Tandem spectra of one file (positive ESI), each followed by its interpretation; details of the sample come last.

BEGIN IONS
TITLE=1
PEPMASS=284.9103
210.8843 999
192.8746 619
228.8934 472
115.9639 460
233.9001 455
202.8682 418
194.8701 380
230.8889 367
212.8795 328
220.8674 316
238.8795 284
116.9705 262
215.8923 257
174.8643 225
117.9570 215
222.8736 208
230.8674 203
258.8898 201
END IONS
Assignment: Reads as inorganic or metal-containing ion. Elutes at 13.6 min.

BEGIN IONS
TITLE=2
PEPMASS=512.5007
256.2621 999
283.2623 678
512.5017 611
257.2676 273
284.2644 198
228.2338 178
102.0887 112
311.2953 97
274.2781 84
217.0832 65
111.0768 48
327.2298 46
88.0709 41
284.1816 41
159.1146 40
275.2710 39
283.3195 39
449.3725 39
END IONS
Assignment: Composition C32H66NO3+; not identified further. A better scan would help confirm this. Elutes at 9.1 min.
Annotated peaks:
228.2338 = C14H30NO+
256.2621 = C16H34NO+
283.2623 = C18H35O2+
311.2953 = C20H39O2+
512.5017 = C32H66NO3+ precursor

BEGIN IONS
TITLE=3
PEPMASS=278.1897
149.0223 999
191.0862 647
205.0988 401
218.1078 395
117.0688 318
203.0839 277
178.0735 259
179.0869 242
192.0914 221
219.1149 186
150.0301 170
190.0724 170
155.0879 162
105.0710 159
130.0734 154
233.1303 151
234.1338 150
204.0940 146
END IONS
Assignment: Composition C20H24N+; not identified further. A better scan would help confirm this. Some main peaks are unassigned, so the spectrum may be mixed. Elutes at 8.5 min.

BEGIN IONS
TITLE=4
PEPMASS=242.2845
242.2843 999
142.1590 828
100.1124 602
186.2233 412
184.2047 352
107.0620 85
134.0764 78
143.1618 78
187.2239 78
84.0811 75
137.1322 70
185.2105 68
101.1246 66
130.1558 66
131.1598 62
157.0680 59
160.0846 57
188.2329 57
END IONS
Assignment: Composition C16H36N+; not identified further. A better scan would help confirm this. Elutes at 14.0 min.
Annotated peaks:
100.1124 = C6H14N+
142.1590 = C9H20N+
184.2047 = C12H26N+
242.2843 = C16H36N+ precursor

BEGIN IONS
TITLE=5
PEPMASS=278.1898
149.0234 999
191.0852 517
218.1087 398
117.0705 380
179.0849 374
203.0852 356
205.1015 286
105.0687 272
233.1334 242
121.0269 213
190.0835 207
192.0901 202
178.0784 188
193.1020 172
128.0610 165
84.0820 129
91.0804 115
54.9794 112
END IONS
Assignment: Composition C20H24N+; not identified further. Likely class: Dibenzocycloheptenes. Elutes at 10.1 min.
Annotated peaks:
84.0820 = C5H10N+
105.0687 = C8H9+
117.0705 = C9H9+
179.0849 = C14H11+
191.0852 = C15H11+
193.1020 = C15H13+
205.1015 = C16H13+
233.1334 = C18H17+

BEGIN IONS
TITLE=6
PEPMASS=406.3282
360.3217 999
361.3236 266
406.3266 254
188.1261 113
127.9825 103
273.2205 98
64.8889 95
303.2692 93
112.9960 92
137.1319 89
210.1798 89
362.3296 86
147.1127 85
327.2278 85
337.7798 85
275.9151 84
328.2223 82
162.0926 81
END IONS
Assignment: Composition C25H44NO3+; not identified further. A better scan would help confirm this. Elutes at 8.5 min.

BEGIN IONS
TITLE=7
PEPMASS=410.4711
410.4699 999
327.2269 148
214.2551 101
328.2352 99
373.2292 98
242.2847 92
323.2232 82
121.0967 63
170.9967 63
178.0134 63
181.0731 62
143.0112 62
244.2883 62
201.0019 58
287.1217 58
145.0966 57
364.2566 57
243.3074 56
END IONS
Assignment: Tentative composition C28H60N+. Elutes at 8.8 min.

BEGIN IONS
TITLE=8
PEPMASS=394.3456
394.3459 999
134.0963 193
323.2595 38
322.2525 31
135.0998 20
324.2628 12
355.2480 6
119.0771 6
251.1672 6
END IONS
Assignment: [M+H]+ of C28H43N, probably DODPA, CC(C)(C)CC(C)(C)c1ccc(Nc2ccc(C(C)(C)CC(C)(C)C)cc2)cc1. Likely class: Benzene and substituted derivatives. Elutes at 9.8 min.
Annotated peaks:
134.0963 = C9H12N+
322.2525 = C23H32N+ (*C(C)(C)c1ccc(Nc2ccc(C(C)(C)CC(C)(C)C)cc2)cc1)
394.3459 = C28H44N+ precursor
Ranked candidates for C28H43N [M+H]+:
DODPA, CC(C)(C)CC(C)(C)c1ccc(Nc2ccc(C(C)(C)CC(C)(C)C)cc2)cc1, p=0.71
CCCCCC(C)(C)c1ccc(Nc2ccc(C(C)(C)CCCCC)cc2)cc1, p=0.12
CCC(C)(C)C(C)(C)c1ccc(Nc2ccc(C(C)(C)C(C)(C)CC)cc2)cc1, p=0.04
something else, p=0.13

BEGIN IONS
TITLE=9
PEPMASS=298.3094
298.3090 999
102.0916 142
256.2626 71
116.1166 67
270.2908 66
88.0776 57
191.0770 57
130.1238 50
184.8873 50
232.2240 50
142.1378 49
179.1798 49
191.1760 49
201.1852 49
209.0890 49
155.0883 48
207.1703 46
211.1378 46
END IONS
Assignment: Tentative composition C19H40NO+. Elutes at 8.7 min.

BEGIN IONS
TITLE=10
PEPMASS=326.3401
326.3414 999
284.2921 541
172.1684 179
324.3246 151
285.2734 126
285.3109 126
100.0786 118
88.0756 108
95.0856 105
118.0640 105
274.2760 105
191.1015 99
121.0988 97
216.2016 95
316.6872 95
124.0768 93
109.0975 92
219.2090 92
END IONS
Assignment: Precursor loses C3H6 to 284.2921. By mass alone: 124.0768 C7H10NO+, 95.0856 C7H11+, 88.0756 C4H10NO+. Elutes at 9.1 min.

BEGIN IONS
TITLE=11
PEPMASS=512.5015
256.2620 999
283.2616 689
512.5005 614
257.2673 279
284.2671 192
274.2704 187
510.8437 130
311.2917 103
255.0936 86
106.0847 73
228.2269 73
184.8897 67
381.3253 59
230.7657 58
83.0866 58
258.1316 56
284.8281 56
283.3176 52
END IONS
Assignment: Tentative composition C32H66NO3+. A better scan would help confirm this. Elutes at 9.1 min.
Annotated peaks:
83.0866 = C6H11+
256.2620 = C16H34NO+
283.2616 = C18H35O2+
512.5005 = C32H66NO3+ precursor

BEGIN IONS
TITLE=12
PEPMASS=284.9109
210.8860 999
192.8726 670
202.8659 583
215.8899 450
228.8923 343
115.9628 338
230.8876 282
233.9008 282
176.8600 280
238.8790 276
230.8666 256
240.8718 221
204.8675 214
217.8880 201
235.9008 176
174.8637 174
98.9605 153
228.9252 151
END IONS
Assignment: Reads as inorganic or metal-containing ion. A better scan would help confirm this. Elutes at 12.8 min.

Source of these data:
Source given for the study: Rattus norvegicus
Mass spectrometer: maXis
Run details: method: C18 reverse phase, positive ESI LC-MS/MS
Tags: Metabolomics
Accession: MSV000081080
